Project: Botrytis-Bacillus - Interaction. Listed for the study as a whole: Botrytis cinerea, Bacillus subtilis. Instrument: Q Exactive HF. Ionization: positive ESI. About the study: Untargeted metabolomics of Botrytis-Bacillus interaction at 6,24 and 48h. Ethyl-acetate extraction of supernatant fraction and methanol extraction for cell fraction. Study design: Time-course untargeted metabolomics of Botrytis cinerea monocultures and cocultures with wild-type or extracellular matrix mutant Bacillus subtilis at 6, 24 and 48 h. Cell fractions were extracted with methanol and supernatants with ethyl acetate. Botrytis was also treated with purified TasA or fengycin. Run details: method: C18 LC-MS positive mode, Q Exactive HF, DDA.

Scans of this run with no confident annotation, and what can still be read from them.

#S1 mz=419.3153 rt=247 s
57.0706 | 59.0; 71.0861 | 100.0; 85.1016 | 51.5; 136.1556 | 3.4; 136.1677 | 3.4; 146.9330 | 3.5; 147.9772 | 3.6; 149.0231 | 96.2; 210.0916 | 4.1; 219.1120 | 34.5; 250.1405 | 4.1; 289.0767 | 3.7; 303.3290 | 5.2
Likely formula C26H42O4 ([M+H]+, ion C26H43O4+).
Possible structures for C26H42O4 [M+H]+ (probability): 30% Diisononyl phthalate, CC(C)CCCCCCOC(=O)c1ccccc1C(=O)OCCCCCCC(C)C | 5% Bis(3,5,5-trimethylhexyl) phthalate, CC(CCOC(=O)c1ccccc1C(=O)OCCC(C)CC(C)(C)C)CC(C)(C)C | 3% bis(2,4-dimethylheptyl) benzene-1,2-dicarboxylate, CCCC(C)CC(C)COC(=O)c1ccccc1C(=O)OCC(C)CC(C)CCC | 62% something else
Peak formulas, by exact mass: m/z 149.0231 C8H5O3+ | m/z 85.1016 C6H13+ | m/z 71.0861 C5H11+ | m/z 57.0706 C4H9+

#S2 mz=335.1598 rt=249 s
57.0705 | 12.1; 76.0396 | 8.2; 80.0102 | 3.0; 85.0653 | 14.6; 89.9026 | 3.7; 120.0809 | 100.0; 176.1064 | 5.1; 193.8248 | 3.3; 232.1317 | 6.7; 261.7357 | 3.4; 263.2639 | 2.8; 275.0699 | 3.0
Likely formula C17H22N2O5 ([M+H]+, ion C17H23N2O5+). Class: Carboxylic acids and derivatives.
Peak formulas, by exact mass: m/z 176.1064 C11H14NO+ (loss of C6H9NO4) | m/z 120.0809 C8H10N+ | m/z 85.0653 C5H9O+ | m/z 76.0396 C2H6NO2+ | m/z 57.0705 C4H9+

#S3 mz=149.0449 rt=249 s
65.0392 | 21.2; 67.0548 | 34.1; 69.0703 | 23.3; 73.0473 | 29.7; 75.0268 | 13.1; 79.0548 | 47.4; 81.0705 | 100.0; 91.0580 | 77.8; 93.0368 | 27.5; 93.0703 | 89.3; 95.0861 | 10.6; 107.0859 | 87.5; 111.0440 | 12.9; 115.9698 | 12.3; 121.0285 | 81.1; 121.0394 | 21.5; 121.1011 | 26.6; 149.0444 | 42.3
Fragments with one fitting formula: 121.0394 C6H5N2O+, 111.0440 C6H7O2+, 79.0548 C6H7+.

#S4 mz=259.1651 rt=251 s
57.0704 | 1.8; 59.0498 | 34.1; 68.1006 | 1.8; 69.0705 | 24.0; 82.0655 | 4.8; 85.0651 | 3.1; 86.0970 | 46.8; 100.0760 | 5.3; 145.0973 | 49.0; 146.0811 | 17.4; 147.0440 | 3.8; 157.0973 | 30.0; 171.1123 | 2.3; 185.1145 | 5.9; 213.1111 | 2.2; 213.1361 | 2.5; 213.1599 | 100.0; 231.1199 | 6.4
[M+H]+ of C12H22N2O4; a weak lead is CC(C)CC(=NO)C(=O)NC(CC(C)C)C(=O)O or something close to it.
Possible structures for C12H22N2O4 [M+H]+ (probability): 59% CC(C)CC(=NO)C(=O)NC(CC(C)C)C(=O)O | 4% CCC(C)C(NC(=O)C(CC(C)C)=NO)C(=O)O (in silico) | 37% something else
Peak formulas, by exact mass: m/z 213.1599 C11H21N2O2+ (loss of CH2O2) | m/z 157.0973 C7H13N2O2+ (loss of C5H10O2) | m/z 146.0811 C6H12NO3+ (loss of C6H11NO) | m/z 145.0973 C6H13N2O2+ (loss of C6H10O2) | m/z 100.0760 C5H10NO+ (loss of C7H13NO3) | m/z 86.0970 C5H12N+ (loss of C7H11NO4) | m/z 82.0655 C5H8N+ (loss of C7H15NO4) | m/z 69.0705 C5H9+ (loss of C7H14N2O4) | m/z 59.0498 C3H7O+

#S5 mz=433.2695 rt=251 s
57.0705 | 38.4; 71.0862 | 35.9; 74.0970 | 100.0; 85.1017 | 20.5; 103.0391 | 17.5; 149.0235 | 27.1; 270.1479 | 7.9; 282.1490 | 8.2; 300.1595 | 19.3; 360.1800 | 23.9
Fragments with one fitting formula: 103.0391 C4H7O3+, 85.1017 C6H13+, 74.0970 C4H12N+.

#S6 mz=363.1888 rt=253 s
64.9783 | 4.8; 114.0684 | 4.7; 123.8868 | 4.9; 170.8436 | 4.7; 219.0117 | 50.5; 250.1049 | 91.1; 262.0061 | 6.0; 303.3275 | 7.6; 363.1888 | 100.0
The ion is C17H28N2NaO5+. This scan alone may not settle the call.
Possible structures for C17H28N2O5 [M+Na]+ (probability): 10% Perindoprilat, CCCC(NC(C)C(=O)N1C(C(=O)O)CC2CCCCC21)C(=O)O | 90% something else
Peak formulas, by exact mass: m/z 363.1888 precursor | m/z 250.1049 C11H17NNaO4+ (loss of C6H11NO)

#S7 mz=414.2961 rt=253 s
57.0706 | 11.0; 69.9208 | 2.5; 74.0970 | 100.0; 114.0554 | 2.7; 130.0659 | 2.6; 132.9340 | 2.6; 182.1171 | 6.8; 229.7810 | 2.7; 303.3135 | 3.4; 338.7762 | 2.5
Fragments with one fitting formula: 74.0970 C4H12N+. Candidate ion formulas, none certain: C21H40N3O5+ 0.13.

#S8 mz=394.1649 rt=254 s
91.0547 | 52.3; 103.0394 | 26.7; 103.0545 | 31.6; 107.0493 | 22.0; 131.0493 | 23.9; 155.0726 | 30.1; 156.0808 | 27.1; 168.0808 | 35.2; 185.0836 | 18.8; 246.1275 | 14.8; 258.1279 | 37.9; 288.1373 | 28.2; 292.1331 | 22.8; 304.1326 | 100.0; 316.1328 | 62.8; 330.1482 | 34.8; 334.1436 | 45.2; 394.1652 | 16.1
Likely formula C23H23NO5 ([M+H]+, ion C23H24NO5+).
Peak formulas, by exact mass: m/z 394.1652 precursor | m/z 334.1436 C21H20NO3+ (loss of C2H4O2) | m/z 316.1328 C21H18NO2+ (loss of C2H6O3) | m/z 292.1331 C19H18NO2+ (loss of C4H6O3) | m/z 258.1279 C19H16N+ (loss of C4H8O5) | m/z 246.1275 C18H16N+ (loss of C5H8O5) | m/z 185.0836 C12H11NO+• | m/z 168.0808 C12H10N+ | m/z 156.0808 C11H10N+ | m/z 155.0726 C11H9N+• | m/z 131.0493 C9H7O+ | m/z 107.0493 C7H7O+ | m/z 103.0545 C8H7+ | m/z 103.0394 C4H7O3+ | m/z 91.0547 C7H7+

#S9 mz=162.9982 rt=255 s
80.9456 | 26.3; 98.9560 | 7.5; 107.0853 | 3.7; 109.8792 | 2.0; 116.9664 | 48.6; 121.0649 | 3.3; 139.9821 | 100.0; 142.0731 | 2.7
Reads as inorganic or metal-containing ion.

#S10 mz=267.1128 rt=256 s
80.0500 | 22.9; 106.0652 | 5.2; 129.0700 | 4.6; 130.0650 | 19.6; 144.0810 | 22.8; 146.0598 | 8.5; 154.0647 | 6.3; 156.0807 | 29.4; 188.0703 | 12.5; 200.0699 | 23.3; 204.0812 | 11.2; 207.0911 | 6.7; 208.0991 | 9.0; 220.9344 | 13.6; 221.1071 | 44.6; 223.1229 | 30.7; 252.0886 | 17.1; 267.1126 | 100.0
Likely formula C16H14N2O2 ([M+H]+, ion C16H15N2O2+).
Possible structures for C16H14N2O2 [M+H]+ (probability): 13% O=C(O)C1Cc2c([nH]c3ccccc23)C2C=CC=CN12 (in silico) | 87% something else
Peak formulas, by exact mass: m/z 267.1126 precursor | m/z 223.1229 C15H15N2+ (loss of CO2) | m/z 221.1071 C15H13N2+ (loss of CH2O2) | m/z 208.0991 C14H12N2+• | m/z 207.0911 C14H11N2+ (loss of C2H4O2) | m/z 204.0812 C15H10N+ (loss of CH5NO2) | m/z 200.0699 C12H10NO2+ (loss of C4H5N) | m/z 188.0703 C11H10NO2+ (loss of C5H5N) | m/z 156.0807 C11H10N+ (loss of C5H5NO2) | m/z 154.0647 C11H8N+ (loss of C5H7NO2) | m/z 146.0598 C9H8NO+ (loss of C7H7NO) | m/z 144.0810 C10H10N+ (loss of C6H5NO2) | m/z 130.0650 C9H8N+ (loss of C7H7NO2) | m/z 129.0700 C10H9+ (loss of C6H6N2O2) | m/z 106.0652 C7H8N+ (loss of C9H7NO2) | m/z 80.0500 C5H6N+ (loss of C11H9NO2)

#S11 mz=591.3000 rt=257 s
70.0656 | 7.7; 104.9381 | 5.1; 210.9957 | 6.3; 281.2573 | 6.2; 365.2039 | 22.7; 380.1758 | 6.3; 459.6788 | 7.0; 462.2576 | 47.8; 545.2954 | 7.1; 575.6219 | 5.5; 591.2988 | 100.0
Likely formula C27H44N4O9 ([M+Na]+, ion C27H44N4NaO9+). This ion alone may not settle the call.
Peak formulas, by exact mass: m/z 591.2988 precursor | m/z 545.2954 C26H42N4NaO7+ (loss of CH2O2) | m/z 462.2576 C22H37N3NaO6+ (loss of C5H7NO3) | m/z 365.2039 C14H29N4O7+ | m/z 281.2573 C15H34N2NaO+ | m/z 70.0656 C4H8N+

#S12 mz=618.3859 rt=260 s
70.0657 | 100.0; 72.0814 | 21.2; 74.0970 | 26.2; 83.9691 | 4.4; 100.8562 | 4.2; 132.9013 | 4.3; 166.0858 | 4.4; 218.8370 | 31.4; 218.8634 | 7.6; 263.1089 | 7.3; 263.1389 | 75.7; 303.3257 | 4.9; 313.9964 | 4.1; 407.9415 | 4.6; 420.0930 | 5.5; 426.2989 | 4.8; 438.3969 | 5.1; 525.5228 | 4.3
Fragments with one fitting formula: 74.0970 C4H12N+, 72.0814 C4H10N+.

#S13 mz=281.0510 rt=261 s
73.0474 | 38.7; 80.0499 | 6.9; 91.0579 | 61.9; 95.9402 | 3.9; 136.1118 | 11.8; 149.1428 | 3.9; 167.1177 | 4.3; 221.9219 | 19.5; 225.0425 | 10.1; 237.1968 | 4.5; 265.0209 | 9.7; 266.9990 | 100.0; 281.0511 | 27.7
Reads as siloxane background ion.

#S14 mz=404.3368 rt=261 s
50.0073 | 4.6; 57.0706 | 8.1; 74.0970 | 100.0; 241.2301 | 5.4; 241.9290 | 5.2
Best ion formula, uncertain: C22H46NO5+.
Peak formulas, by exact mass: m/z 74.0970 C4H12N+ | m/z 57.0706 C4H9+

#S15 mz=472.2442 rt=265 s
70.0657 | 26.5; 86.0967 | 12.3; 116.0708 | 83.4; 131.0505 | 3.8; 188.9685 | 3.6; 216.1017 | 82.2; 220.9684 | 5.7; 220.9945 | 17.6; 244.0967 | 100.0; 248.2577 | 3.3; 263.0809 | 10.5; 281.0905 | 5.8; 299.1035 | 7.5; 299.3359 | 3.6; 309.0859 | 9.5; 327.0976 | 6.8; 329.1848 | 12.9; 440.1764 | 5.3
Best ion formula, uncertain: C25H34N3O6+.
Peak formulas, by exact mass: m/z 327.0976 C17H15N2O5+ (loss of C8H19NO) | m/z 299.1035 C16H15N2O4+ (loss of C9H19NO2) | m/z 244.0967 C14H14NO3+ | m/z 216.1017 C13H14NO2+ | m/z 116.0708 C5H10NO2+ | m/z 86.0967 C5H12N+ | m/z 70.0657 C4H8N+

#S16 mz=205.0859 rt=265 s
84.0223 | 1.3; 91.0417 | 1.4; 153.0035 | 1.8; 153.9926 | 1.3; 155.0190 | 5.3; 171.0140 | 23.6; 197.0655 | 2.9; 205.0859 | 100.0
Best ion formula, uncertain: C12H13O3+. This ion alone may not settle the call.

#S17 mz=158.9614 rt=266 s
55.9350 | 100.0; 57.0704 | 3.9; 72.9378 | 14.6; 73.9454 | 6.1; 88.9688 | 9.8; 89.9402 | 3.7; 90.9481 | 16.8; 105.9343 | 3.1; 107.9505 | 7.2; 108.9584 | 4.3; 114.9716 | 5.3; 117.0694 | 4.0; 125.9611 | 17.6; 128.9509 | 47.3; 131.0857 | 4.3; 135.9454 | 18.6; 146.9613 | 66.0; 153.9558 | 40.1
Reads as inorganic or metal-containing ion.

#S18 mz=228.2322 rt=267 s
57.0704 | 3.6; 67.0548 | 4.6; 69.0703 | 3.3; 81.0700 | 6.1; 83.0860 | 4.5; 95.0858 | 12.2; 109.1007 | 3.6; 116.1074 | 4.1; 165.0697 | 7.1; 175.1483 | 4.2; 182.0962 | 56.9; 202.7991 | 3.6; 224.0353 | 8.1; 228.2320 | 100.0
The ion is C14H30NO+.

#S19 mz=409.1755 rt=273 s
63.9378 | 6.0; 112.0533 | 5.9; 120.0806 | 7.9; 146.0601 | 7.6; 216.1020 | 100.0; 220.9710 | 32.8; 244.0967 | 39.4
Likely formula C23H24N2O5 ([M+H]+, ion C23H25N2O5+).
Peak formulas, by exact mass: m/z 244.0967 C14H14NO3+ (loss of C9H11NO2) | m/z 216.1020 C13H14NO2+ (loss of C10H11NO3) | m/z 146.0601 C9H8NO+ | m/z 120.0806 C8H10N+

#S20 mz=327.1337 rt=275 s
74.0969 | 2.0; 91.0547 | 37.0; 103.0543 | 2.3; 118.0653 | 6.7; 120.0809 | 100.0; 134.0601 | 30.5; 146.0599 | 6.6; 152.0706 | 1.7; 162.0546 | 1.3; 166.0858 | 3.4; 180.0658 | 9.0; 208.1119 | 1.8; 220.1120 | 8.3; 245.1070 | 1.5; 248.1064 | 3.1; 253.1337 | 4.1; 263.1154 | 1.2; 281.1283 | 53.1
Tentatively (2-(hydroxyimino)-3-phenylpropanoyl)-phenylalanine, O=C(NC(Cc1ccccc1)C(=O)O)C(Cc1ccccc1)=NO (C18H18N2O4, [M+H]+). Class: Carboxylic acids and derivatives.
Possible structures for C18H18N2O4 [M+H]+ (probability): 67% (2-(hydroxyimino)-3-phenylpropanoyl)-phenylalanine, O=C(NC(Cc1ccccc1)C(=O)O)C(Cc1ccccc1)=NO | 33% something else
Peak formulas, by exact mass: m/z 281.1283 C17H17N2O2+ (loss of CH2O2) | m/z 253.1337 C16H17N2O+ (loss of C2H2O3) | m/z 220.1120 C16H14N+ (loss of C2H5NO4) | m/z 180.0658 C9H10NO3+ (loss of C9H9NO) | m/z 146.0599 C9H8NO+ (loss of C9H11NO3) | m/z 134.0601 C8H8NO+ (loss of C10H11NO3) | m/z 120.0809 C8H10N+ | m/z 118.0653 C8H8N+ | m/z 91.0547 C7H7+

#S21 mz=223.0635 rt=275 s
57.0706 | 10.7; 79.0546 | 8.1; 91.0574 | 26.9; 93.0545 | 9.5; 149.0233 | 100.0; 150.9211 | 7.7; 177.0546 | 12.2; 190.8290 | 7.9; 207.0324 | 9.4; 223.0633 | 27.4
Reads as calcium adduct ion (CaC10H15O3+).

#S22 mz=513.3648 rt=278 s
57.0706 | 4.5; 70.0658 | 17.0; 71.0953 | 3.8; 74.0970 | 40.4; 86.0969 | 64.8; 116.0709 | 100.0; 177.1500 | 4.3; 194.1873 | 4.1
Fragments with one fitting formula: 116.0709 C5H10NO2+, 86.0969 C5H12N+. Possible markers: 86.0969 (leucine or isoleucine immonium).

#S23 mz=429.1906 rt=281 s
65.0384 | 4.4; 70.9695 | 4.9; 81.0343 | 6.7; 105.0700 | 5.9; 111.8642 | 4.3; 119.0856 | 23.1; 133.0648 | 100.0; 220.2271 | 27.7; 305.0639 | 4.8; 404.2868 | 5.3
Best ion formula, uncertain: C24H29O7+.
Peak formulas, by exact mass: m/z 133.0648 C9H9O+ | m/z 119.0856 C9H11+ | m/z 105.0700 C8H9+ | m/z 81.0343 C5H5O+ | m/z 65.0384 C5H5+

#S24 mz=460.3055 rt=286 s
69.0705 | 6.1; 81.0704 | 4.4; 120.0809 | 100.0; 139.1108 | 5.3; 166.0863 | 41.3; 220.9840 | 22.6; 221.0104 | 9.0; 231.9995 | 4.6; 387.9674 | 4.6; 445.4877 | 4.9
Likely formula C27H41NO5 ([M+H]+, ion C27H42NO5+). Class: Carboxylic acids and derivatives.
Peak formulas, by exact mass: m/z 166.0863 C9H12NO2+ | m/z 120.0809 C8H10N+ | m/z 81.0704 C6H9+ | m/z 69.0705 C5H9+

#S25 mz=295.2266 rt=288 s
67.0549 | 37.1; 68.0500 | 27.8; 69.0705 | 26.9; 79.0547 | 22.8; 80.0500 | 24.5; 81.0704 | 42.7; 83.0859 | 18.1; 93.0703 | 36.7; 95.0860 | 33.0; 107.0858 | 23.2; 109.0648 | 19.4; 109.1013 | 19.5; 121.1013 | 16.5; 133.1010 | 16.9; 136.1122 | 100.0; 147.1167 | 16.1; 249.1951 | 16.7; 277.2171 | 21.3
The ion is C18H31O3+.
Peak formulas, by exact mass: m/z 277.2171 C18H29O2+ (loss of H2O) | m/z 147.1167 C11H15+ (loss of C7H16O3) | m/z 133.1010 C10H13+ (loss of C8H18O3) | m/z 121.1013 C9H13+ (loss of C9H18O3) | m/z 109.1013 C8H13+ (loss of C10H18O3) | m/z 109.0648 C7H9O+ (loss of C11H22O2) | m/z 107.0858 C8H11+ (loss of C10H20O3) | m/z 95.0860 C7H11+ | m/z 93.0703 C7H9+ | m/z 83.0859 C6H11+ | m/z 81.0704 C6H9+ | m/z 79.0547 C6H7+ | m/z 69.0705 C5H9+ | m/z 67.0549 C5H7+
